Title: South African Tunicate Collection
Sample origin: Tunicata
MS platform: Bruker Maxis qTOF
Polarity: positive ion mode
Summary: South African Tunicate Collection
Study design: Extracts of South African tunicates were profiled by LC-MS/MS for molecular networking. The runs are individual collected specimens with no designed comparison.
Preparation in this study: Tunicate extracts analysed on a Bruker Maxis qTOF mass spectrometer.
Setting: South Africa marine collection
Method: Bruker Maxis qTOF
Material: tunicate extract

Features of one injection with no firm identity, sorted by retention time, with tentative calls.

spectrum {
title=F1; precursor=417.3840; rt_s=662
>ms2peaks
	(83.9199,5)
	(95.0833,4)
	(121.0763,14) C7H9N2+
	(122.0818,6)
	(123.0844,6)
	(149.1139,7)
	(246.2134,4)
	(259.2140,5)
	(261.2321,46) C17H29N2+ loss of C10H20O
	(262.2359,9)
	(273.2350,5) C18H29N2+ loss of C9H20O
	(285.2830,5)
	(287.2582,7)
	(301.2593,6)
	(373.3128,5)
	(399.3741,40) C27H47N2+ loss of H2O
	(400.3750,14)
	(401.3815,8)
	(415.2769,5)
	(415.3634,7)
	(415.4307,7)
	(417.3840,100) C27H49N2O+ (precursor)
}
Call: Tentative composition C27H49N2O+.

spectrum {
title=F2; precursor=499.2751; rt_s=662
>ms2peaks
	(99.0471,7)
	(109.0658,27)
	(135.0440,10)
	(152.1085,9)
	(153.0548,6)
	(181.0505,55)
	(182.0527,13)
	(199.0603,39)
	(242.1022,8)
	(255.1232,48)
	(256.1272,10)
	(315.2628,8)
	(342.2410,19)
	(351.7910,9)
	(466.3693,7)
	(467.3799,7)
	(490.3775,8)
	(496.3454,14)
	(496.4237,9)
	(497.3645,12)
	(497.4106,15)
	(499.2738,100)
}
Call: Low-mass fragments fit 152.1085 C9H14NO+, 109.0658 C7H9O+.

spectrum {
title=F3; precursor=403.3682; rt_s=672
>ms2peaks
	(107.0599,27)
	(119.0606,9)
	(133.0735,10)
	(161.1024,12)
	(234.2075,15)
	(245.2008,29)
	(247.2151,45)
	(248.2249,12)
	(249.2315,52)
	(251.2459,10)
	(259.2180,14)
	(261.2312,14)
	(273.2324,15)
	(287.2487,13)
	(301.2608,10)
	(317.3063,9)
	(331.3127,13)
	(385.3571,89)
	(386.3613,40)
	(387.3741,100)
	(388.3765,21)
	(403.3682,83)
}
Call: Mass differences fit H2O to 385.3571. Tentative formulas, best first: C26H47N2O+ (score 0.88, explains 64%). Top candidate: [M+H]+ of C26H46N2O. If C26H47N2O+: assigned ions: 385.3571 C26H45N2+, 331.3127 C22H39N2+, 287.2487 C19H31N2+, 273.2324 C18H29N2+, 261.2312 C17H29N2+, 259.2180 C17H27N2+, 249.2315 C16H29N2+, 245.2008 C16H25N2+, 119.0606 C7H7N2+, 107.0599 C6H7N2+.
